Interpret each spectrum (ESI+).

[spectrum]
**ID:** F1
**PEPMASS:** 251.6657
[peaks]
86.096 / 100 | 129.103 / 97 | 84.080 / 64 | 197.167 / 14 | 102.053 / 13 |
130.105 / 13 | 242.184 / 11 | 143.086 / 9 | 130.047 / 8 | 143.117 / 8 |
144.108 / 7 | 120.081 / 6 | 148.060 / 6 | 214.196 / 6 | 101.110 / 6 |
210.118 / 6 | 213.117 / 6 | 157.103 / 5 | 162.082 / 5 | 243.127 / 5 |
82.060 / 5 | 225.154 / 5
Formula: undetermined. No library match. Retention time: 108 s.

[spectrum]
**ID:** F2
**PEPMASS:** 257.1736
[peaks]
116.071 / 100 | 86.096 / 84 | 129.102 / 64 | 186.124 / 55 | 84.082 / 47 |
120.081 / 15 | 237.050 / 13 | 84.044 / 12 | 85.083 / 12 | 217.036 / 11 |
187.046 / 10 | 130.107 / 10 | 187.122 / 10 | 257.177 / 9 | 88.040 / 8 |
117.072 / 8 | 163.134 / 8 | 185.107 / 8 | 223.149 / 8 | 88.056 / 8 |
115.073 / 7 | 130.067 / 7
Low-mass fragments fit 120.081 C8H10N+, 86.096 C5H12N+, 84.082 C5H10N+. Formula: undetermined. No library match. Retention time: 109 s.

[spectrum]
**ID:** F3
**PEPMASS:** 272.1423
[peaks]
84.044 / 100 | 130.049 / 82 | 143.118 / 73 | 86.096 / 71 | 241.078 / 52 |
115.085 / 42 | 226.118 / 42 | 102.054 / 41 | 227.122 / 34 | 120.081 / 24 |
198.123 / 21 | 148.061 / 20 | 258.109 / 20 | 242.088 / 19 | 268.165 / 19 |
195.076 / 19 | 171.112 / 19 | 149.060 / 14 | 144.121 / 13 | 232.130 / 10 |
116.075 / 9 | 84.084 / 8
Losses from the precursor: CH3NO to 227.122. Low-mass fragments fit 143.118 C7H15N2O+, 120.081 C8H10N+, 102.054 C4H8NO2+, 86.096 C5H12N+. Formula: undetermined. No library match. Retention time: 110 s.

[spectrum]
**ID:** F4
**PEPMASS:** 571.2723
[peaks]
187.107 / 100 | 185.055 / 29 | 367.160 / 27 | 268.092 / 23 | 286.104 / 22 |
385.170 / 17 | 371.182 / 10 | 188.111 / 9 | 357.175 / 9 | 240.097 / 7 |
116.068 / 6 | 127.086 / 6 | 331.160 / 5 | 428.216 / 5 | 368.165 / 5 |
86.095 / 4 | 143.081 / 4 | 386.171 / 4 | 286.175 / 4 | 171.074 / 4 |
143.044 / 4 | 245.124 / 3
Ion C24H39N6O10+, likely [M+H]+ of C24H38N6O10; structure open. (p = 0.79). Retention time: 114 s.
Annotated peaks: 428.216: C23H30N3O5+; 385.170: C16H25N4O7+; 286.175: C13H24N3O4+; 268.092: C11H14N3O5+; 240.097: C10H14N3O4+; 187.107: C8H15N2O3+; 143.081: C6H11N2O2+; 127.086: C6H11N2O+; 86.095: C5H12N+

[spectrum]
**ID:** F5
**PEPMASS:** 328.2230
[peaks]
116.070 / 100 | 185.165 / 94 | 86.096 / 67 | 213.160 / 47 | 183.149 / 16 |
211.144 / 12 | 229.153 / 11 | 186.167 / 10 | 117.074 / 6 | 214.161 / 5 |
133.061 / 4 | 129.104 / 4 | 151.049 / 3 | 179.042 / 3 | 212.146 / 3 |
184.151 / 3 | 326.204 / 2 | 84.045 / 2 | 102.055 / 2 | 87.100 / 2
[M+H]+ of C16H29N3O4; a weak lead is Ile-Val-Pro, CCC(C)C(N)C(=O)NC(C(=O)N1CCCC1C(=O)O)C(C)C or something close to it. Class: Carboxylic acids and derivatives. (p = 0.52). Retention time: 117 s.
Annotated peaks: 229.153: C11H21N2O3+ (loss of C5H9NO); 213.160: C11H21N2O2+; 211.144: C11H19N2O2+; 185.165: C10H21N2O+; 183.149: C10H19N2O+; 116.070: C5H10NO2+; 86.096: C5H12N+
Candidates for C16H29N3O4 [M+H]+, with the chance of each: 29% Val-Leu-Pro, CC(C)CC(NC(=O)C(N)C(C)C)C(=O)N1CCCC1C(=O)O; 14% Val-Ile-Pro, CCC(C)C(NC(=O)C(N)C(C)C)C(=O)N1CCCC1C(=O)O; 6% Ile-Val-Pro, CCC(C)C(N)C(=O)NC(C(=O)N1CCCC1C(=O)O)C(C)C; 5% Leu-Val-Pro, CC(C)CC(N)C(=O)NC(C(=O)N1CCCC1C(=O)O)C(C)C; 46% none of these

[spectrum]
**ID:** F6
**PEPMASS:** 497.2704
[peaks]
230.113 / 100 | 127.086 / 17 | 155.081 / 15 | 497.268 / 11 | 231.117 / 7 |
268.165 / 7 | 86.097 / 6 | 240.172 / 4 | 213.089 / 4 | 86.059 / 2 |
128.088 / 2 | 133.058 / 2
[M+H]+ of C22H36N6O7; a weak lead is CCC(C)C(NC(=O)C1CCCN1C(=O)CN)C(=O)N1CCCC1C(=O)NC(CC(N)=O)C(=O)O or something close to it. Class: Polypeptides. (p = 0.52). Retention time: 120 s.
Annotated peaks: 497.268: C22H37N6O7+ precursor; 268.165: C13H22N3O3+; 230.113: C9H16N3O4+; 155.081: C7H11N2O2+; 127.086: C6H11N2O+
Candidates for C22H36N6O7 [M+H]+, with the chance of each: 30% CCC(C)C(NC(=O)C1CCCN1C(=O)CN)C(=O)N1CCCC1C(=O)NC(CC(N)=O)C(=O)O; 10% CC(C)CC(NC(=O)C1CCCN1C(=O)CN)C(=O)N1CCCC1C(=O)NC(CC(N)=O)C(=O)O (in silico); 60% none of these

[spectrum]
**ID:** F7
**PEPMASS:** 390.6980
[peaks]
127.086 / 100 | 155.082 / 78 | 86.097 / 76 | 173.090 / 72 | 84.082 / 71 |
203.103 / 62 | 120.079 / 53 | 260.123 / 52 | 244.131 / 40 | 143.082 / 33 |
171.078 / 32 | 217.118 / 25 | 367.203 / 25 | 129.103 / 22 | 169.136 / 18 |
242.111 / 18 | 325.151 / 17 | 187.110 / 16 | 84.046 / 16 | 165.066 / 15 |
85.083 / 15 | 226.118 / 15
Low-mass fragments fit 86.097 C5H12N+, 84.082 C5H10N+. Formula: undetermined. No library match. Retention time: 120 s.

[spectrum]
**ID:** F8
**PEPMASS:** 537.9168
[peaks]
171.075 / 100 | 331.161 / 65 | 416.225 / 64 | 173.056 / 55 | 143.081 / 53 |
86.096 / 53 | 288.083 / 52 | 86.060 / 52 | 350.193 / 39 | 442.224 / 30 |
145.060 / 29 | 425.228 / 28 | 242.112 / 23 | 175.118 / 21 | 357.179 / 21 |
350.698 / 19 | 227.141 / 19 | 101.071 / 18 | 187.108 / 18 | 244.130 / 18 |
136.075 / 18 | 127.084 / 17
Low-mass fragments fit 101.071 C4H9N2O+, 86.096 C5H12N+, 86.060 C4H8NO+. Formula: undetermined. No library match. Retention time: 122 s.

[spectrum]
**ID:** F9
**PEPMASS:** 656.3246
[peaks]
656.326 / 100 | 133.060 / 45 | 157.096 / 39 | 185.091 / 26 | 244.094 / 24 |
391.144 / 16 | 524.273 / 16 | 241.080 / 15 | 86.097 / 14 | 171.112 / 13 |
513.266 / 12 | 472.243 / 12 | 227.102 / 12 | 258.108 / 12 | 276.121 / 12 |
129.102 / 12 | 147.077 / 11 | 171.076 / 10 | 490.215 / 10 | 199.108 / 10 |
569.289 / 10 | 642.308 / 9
Ion C28H46N7O11+, likely [M+H]+ of C28H45N7O11; structure open. (p = 0.76). Retention time: 122 s.
Annotated peaks: 656.326: C28H46N7O11+ precursor; 642.308: C27H44N7O11+ (loss of CH2); 569.289: C25H41N6O9+ (loss of C3H5NO2); 472.243: C25H34N3O6+; 391.144: C14H23N4O9+; 241.080: C10H13N2O5+; 199.108: C9H15N2O3+; 185.091: C8H13N2O3+; 171.112: C8H15N2O2+; 171.076: C7H11N2O3+; 157.096: C7H13N2O2+; 147.077: C5H11N2O3+; 133.060: C4H9N2O3+; 86.097: C5H12N+
Candidates for C28H45N7O11 [M+H]+, with the chance of each: 26% CCC(C)C(NC(=O)C(CCC(=O)O)NC(=O)C1CCCN1C(=O)C1CCCN1C(=O)C(N)CO)C(=O)NC(CC(N)=O)C(=O)O; 74% none of these

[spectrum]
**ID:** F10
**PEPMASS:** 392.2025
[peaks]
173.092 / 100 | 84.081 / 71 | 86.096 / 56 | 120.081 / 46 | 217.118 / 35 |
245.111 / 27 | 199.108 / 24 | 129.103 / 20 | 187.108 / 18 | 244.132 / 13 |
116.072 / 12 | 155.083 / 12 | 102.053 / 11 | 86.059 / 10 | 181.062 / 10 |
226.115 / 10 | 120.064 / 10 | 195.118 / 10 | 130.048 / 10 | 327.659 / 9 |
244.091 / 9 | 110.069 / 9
Low-mass fragments fit 120.081 C8H10N+, 120.064 C4H10NO3+, 86.096 C5H12N+, 86.059 C4H8NO+, 84.081 C5H10N+. Ranked ion formulas (unconfirmed): C16H30N3O8+ 0.17. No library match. Retention time: 123 s.

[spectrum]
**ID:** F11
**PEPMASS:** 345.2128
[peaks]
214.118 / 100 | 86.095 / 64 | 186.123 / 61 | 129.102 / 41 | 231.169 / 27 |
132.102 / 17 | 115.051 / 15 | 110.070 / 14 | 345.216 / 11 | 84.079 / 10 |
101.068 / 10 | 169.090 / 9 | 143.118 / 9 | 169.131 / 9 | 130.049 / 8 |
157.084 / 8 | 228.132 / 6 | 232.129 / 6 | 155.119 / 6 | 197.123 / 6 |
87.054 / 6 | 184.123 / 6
Ion C15H29N4O5+, likely [M+H]+ of C15H28N4O5; structure open. (p = 0.76). Retention time: 125 s.
Annotated peaks: 232.129: C9H18N3O4+; 231.169: C11H23N2O3+; 214.118: C9H16N3O3+; 197.123: C5H17N4O4+; 186.123: C8H16N3O2+; 143.118: C7H15N2O+; 132.102: C6H14NO2+; 130.049: C5H8NO3+; 87.054: C3H7N2O+; 86.095: C5H12N+; 84.079: C5H10N+
Candidates for C15H28N4O5 [M+H]+, with the chance of each: 7% Asn-Val-Ile, CCC(C)C(NC(=O)C(NC(=O)C(N)CC(N)=O)C(C)C)C(=O)O; 5% Asn-Val-Leu, CC(C)CC(NC(=O)C(NC(=O)C(N)CC(N)=O)C(C)C)C(=O)O; 4% CC(C)CC(NC(=O)C(NC(=O)CNC(=O)CN)C(C)C)C(=O)O (in silico); 3% CCC(C)C(NC(=O)C(NC(=O)CNC(=O)CN)C(C)C)C(=O)O (in silico); 81% none of these

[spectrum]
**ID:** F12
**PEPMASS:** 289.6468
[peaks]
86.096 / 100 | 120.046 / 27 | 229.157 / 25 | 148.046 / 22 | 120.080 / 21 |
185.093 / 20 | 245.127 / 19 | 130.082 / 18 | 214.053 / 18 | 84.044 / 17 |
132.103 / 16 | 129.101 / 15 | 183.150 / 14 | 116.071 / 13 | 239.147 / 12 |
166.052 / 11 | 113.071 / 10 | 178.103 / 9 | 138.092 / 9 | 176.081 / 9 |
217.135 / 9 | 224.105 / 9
Low-mass fragments fit 86.096 C5H12N+, 84.044 C4H6NO+. Formula: undetermined. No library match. Retention time: 125 s.

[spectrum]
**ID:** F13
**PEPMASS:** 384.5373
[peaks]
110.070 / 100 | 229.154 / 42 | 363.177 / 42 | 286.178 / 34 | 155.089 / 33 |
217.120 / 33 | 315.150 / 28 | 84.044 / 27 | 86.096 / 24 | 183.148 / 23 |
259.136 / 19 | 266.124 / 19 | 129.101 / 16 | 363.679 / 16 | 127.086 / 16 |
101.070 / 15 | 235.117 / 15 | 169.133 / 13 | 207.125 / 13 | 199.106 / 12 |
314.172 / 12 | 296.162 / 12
Low-mass fragments fit 101.070 C4H9N2O+, 86.096 C5H12N+, 84.044 C4H6NO+. Formula: undetermined. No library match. Retention time: 126 s.

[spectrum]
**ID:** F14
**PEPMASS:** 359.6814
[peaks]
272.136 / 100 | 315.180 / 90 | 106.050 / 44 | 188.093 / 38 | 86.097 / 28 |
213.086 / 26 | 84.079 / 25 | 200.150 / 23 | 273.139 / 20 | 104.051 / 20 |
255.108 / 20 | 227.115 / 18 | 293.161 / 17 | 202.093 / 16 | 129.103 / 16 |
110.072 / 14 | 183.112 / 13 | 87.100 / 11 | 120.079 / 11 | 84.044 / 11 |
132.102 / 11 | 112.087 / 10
Low-mass fragments fit 132.102 C6H14NO2+, 86.097 C5H12N+, 84.079 C5H10N+, 84.044 C4H6NO+. Formula: undetermined. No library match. Retention time: 128 s.

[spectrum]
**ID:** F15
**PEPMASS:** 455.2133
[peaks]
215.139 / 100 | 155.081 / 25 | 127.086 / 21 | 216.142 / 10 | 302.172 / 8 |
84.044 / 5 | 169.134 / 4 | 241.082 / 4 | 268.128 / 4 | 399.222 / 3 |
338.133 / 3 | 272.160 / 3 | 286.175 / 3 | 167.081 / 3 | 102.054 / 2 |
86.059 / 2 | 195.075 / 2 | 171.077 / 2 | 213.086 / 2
Best ion formula, uncertain: C20H31N4O8+. (p = 0.55). Retention time: 130 s.
Annotated peaks: 215.139: C10H19N2O3+; 169.134: C9H17N2O+; 155.081: C7H11N2O2+; 127.086: C6H11N2O+; 84.044: C4H6NO+
Candidates for C20H30N4O8 [M+H]+, with the chance of each: 11% CC(C)C(NC(=O)C1CCCN1C(=O)C(CCC(=O)O)NC(=O)C1CCC(=O)N1)C(=O)O (in silico); 89% none of these

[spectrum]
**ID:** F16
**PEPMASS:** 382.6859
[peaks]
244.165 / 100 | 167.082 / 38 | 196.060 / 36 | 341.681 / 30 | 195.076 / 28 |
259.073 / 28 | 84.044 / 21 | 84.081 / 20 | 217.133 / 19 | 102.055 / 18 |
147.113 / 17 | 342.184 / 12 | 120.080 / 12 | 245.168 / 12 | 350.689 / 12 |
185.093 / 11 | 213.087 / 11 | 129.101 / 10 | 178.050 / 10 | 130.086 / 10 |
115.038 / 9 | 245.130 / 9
Low-mass fragments fit 120.080 C8H10N+, 102.055 C4H8NO2+, 84.081 C5H10N+, 84.044 C4H6NO+. Formula: undetermined. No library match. Retention time: 130 s.

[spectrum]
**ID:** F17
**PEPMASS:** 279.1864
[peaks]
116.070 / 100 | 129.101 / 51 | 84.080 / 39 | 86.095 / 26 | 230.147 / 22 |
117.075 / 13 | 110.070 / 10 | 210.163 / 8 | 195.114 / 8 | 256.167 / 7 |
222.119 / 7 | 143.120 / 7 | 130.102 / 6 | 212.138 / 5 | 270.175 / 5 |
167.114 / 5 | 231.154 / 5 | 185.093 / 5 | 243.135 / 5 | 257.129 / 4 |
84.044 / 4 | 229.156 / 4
Best ion formula, uncertain: C19H23N2+. A better scan would help confirm this. Much of the strong signal is not assigned to this ion. Retention time: 132 s.

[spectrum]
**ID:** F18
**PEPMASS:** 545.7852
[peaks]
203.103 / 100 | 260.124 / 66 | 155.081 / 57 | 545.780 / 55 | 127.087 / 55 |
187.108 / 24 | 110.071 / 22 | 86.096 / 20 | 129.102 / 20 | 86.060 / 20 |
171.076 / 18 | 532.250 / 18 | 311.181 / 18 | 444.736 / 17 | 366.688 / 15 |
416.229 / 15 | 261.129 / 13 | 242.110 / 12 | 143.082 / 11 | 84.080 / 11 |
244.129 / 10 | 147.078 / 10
Low-mass fragments fit 127.087 C6H11N2O+, 86.096 C5H12N+, 86.060 C4H8NO+, 84.080 C5H10N+. Formula: undetermined. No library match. Retention time: 133 s.

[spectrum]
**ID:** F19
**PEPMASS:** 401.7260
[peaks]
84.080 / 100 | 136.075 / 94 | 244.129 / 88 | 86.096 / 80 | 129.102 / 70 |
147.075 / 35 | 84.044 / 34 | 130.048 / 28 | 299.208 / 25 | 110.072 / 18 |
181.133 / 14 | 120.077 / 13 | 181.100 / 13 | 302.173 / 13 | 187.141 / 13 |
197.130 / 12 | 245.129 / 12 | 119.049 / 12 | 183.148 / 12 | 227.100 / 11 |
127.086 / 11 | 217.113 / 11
Low-mass fragments fit 147.075 C5H11N2O3+, 86.096 C5H12N+, 84.080 C5H10N+, 84.044 C4H6NO+. Formula: undetermined. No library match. Retention time: 133 s.

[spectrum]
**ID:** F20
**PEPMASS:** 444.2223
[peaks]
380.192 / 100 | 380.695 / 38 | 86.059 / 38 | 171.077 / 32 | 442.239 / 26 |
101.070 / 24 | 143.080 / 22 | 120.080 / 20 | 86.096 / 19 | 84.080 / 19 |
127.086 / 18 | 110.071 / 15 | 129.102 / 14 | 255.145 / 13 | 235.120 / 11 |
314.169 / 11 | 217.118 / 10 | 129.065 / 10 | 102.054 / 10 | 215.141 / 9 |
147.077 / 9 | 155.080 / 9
Low-mass fragments fit 120.080 C8H10N+, 102.054 C4H8NO2+, 101.070 C4H9N2O+, 86.096 C5H12N+, 86.059 C4H8NO+, 84.080 C5H10N+. Formula: undetermined. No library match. Retention time: 134 s.

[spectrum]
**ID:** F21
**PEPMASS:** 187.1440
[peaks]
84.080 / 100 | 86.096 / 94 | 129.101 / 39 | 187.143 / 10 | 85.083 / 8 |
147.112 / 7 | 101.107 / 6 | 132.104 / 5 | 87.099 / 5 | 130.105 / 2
Ion C9H19N2O2+, likely [M+H]+ of C9H18N2O2; structure open. Class: Carboxylic acids and derivatives. (p = 0.82). Retention time: 135 s.
Annotated peaks: 187.143: C9H19N2O2+ precursor; 147.112: C6H15N2O2+ (loss of C3H4); 101.107: C5H13N2+ (loss of C4H6O2); 86.096: C5H12N+; 84.080: C5H10N+

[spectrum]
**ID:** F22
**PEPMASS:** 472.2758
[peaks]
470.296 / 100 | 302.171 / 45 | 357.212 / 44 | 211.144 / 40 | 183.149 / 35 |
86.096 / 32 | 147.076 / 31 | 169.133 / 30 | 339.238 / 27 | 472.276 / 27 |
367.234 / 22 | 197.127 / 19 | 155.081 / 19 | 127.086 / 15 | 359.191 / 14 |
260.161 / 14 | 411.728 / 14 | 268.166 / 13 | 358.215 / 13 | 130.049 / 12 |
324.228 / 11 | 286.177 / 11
Ion C21H38N5O7+, likely [M+H]+ of C21H37N5O7; structure open. Class: Polypeptides. (p = 0.95). Retention time: 135 s.
Annotated peaks: 472.276: C21H38N5O7+ precursor; 367.234: C18H31N4O4+; 359.191: C15H27N4O6+; 357.212: C16H29N4O5+; 324.228: C17H30N3O3+; 302.171: C13H24N3O5+; 260.161: C11H22N3O4+; 211.144: C11H19N2O2+; 197.127: C10H17N2O2+; 183.149: C10H19N2O+; 169.133: C9H17N2O+; 155.081: C7H11N2O2+; 147.076: C5H11N2O3+; 130.049: C5H8NO3+; 127.086: C6H11N2O+; 86.096: C5H12N+

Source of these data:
Organism listed for the study: Homo sapiens
Instrument: maXis
Study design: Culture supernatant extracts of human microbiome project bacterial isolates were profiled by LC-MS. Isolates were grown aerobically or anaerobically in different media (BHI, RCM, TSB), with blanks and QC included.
Material: culture supernatant
Extract: SPE, 100% methanol elution
Strain: Enterococcus faecium TX1330
Medium: brain heart infusion broth
Setting: aerobic
Method: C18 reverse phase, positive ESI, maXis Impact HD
Data set: HMP cultures full set
